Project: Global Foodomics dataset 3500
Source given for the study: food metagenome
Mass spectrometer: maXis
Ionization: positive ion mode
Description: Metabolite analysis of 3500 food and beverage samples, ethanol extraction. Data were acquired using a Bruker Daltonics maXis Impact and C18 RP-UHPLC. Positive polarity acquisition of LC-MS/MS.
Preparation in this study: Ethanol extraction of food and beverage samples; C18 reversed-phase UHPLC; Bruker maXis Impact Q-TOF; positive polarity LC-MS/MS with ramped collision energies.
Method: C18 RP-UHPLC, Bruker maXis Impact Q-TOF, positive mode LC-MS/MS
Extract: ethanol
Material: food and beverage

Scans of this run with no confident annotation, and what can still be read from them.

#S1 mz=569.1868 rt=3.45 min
- 275.0916 (100) (C15H15O5+)
- 107.0490 (88) (C7H7O+)
- 169.0495 (39) (C8H9O4+)
- 276.0949 (17)
- 149.0597 (9) (C9H9O2+)
- 108.0526 (7)
- 115.0386 (6) (C5H7O3+)
- 127.0390 (5) (C6H7O3+)
- 97.0284 (5) (C5H5O2+)
- 317.1029 (5) (C17H17O6+)
- 145.0492 (4)
- 341.1026 (3)
- 170.0531 (3)
- 85.0287 (3)
- 133.0494 (3)
- 353.1025 (3)
- 211.0603 (3)
- 73.0290 (2)
- 299.0909 (2)
- 277.0958 (2)
- 287.0901 (2)
- 235.0597 (2)
- 193.0494 (2)
- 365.1016 (1)
- 181.0496 (1)
- 151.0382 (1)
- 383.1137 (1)
- 150.0631 (1)
Call: Likely formula C26H32O14 ([M+H]+, ion C26H33O14+). Class: Flavonoids.
Candidates for C26H32O14 [M+H]+, with the chance of each: O=C(CCc1ccc(O)cc1)c1c(O)cc(O)cc1OC1OC(COC2OCC(O)C(O)C2O)C(O)C(O)C1O, p=30%; Phloretin xylosyl-galactoside, O=C(CCc1ccc(O)cc1)c1c(O)cc(O)cc1OC1OC(CO)C(O)C(O)C1OC1OC(CO)C(O)C1O, p=4%; none of these, p=66%

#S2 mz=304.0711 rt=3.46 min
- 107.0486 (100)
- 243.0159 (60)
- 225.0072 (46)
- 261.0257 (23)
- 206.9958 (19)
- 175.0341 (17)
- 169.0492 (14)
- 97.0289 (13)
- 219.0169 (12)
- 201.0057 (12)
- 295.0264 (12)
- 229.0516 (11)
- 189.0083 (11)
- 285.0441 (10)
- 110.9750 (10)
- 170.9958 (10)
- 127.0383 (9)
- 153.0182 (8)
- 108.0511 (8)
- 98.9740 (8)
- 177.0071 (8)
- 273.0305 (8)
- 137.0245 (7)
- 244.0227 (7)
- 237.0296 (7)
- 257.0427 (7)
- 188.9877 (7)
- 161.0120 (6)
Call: Reads as calcium adduct ion (CaC10H18NO7+).

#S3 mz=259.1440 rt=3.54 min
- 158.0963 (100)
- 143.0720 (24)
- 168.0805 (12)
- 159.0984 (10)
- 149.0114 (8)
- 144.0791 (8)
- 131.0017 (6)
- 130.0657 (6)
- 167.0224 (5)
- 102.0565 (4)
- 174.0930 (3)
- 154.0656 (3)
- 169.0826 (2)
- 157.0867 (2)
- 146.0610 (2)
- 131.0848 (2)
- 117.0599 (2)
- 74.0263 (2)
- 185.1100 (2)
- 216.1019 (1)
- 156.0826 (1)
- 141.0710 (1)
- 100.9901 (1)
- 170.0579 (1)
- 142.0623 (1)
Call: Neutral losses: C3H9NO2 to 168.0805. Low-mass fragments fit 158.0963 C11H12N+, 130.0657 C9H8N+. Candidate ion formulas, none certain: C15H19N2O2+ 0.36.

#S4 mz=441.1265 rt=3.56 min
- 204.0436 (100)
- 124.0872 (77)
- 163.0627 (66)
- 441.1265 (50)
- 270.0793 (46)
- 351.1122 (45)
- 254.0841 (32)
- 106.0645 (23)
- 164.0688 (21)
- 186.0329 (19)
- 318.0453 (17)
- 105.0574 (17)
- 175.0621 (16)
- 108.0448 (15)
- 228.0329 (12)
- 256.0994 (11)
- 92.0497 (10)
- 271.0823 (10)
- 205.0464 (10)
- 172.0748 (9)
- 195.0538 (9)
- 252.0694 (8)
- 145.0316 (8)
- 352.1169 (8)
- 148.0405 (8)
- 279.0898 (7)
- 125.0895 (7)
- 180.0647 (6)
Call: Low-mass fragments fit 108.0448 C6H6NO+, 106.0645 C7H8N+, 92.0497 C6H6N+. Candidate ion formulas, none certain: C18H25N4O5S2+ 0.30.

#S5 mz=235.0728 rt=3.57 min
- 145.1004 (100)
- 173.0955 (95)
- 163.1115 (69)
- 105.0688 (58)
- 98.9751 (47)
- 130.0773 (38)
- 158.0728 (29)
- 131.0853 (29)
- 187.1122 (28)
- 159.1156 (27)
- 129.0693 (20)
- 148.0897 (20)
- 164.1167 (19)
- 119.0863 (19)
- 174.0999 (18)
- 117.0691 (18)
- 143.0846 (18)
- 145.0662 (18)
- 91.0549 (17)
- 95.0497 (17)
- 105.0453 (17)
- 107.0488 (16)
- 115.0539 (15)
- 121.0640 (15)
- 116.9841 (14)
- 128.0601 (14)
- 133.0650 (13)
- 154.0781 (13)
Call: Low-mass fragments fit 131.0853 C10H11+, 129.0693 C10H9+, 115.0539 C9H7+, 105.0453 C6H5N2+, 95.0497 C6H7O+, 91.0549 C7H7+.

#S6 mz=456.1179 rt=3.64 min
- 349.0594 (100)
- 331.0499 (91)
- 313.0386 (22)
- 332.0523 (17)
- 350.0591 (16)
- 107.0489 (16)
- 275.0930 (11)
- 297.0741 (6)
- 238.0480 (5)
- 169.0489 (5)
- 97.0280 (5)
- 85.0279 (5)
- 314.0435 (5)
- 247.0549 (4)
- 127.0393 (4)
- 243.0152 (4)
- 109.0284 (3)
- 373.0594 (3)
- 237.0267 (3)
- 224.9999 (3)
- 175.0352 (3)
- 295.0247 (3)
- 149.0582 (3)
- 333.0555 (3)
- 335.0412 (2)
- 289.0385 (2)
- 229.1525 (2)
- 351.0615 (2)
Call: Low-mass fragments fit 107.0489 C7H7O+, 85.0279 C4H5O2+.

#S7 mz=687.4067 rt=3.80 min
- 197.1288 (100) (C10H17N2O2+)
- 312.1938 (81)
- 169.1341 (74) (C9H17N2O+)
- 263.1379 (64)
- 235.1439 (47) (C13H19N2O2+)
- 211.1444 (27) (C11H19N2O2+)
- 136.0759 (20) (C8H10NO+)
- 376.2230 (20) (C20H30N3O4+)
- 310.2135 (19) (C16H28N3O3+)
- 313.1956 (17)
- 116.0697 (17) (C5H10NO2+)
- 473.2769 (16) (C25H37N4O5+)
- 425.2773 (14)
- 572.3467 (12)
- 264.1405 (11)
- 360.1899 (10)
- 215.1394 (9) (C10H19N2O3+)
- 198.1308 (9)
- 459.2661 (8)
- 338.2115 (8) (C22H28NO2+)
- 170.1345 (8)
- 426.2803 (7)
- 86.0959 (6) (C5H12N+)
- 622.0295 (6)
- 236.1482 (6)
- 70.0658 (5) (C4H8N+)
- 183.1468 (5)
- 687.4160 (5)
Call: Likely formula C35H54N6O8 ([M+H]+, ion C35H55N6O8+). Class: Polypeptides.
Candidates for C35H54N6O8 [M+H]+, with the chance of each: CC(C)CC(NC(=O)C(NC(=O)C(N)Cc1ccc(O)cc1)C(C)C)C(=O)N1CCCC1C(=O)NC(C(=O)N1CCCC1C(=O)O)C(C)C (in silico), p=8%; CCC(C)C(NC(=O)C(NC(=O)C(N)Cc1ccc(O)cc1)C(C)C)C(=O)N1CCCC1C(=O)NC(C(=O)N1CCCC1C(=O)O)C(C)C (in silico), p=3%; none of these, p=89%

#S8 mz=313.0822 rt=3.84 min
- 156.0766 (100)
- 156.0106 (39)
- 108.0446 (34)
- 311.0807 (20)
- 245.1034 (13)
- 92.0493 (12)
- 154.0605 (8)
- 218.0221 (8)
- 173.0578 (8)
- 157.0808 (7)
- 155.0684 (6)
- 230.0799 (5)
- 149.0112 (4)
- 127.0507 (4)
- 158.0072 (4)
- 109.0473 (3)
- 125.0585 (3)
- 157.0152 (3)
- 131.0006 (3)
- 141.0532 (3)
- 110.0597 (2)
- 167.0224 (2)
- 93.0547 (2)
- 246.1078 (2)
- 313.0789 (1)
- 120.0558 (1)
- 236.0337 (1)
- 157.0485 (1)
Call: Low-mass fragments fit 156.0766 C6H10N3O2+, 154.0605 C6H8N3O2+, 108.0446 C6H6NO+, 92.0493 C6H6N+.
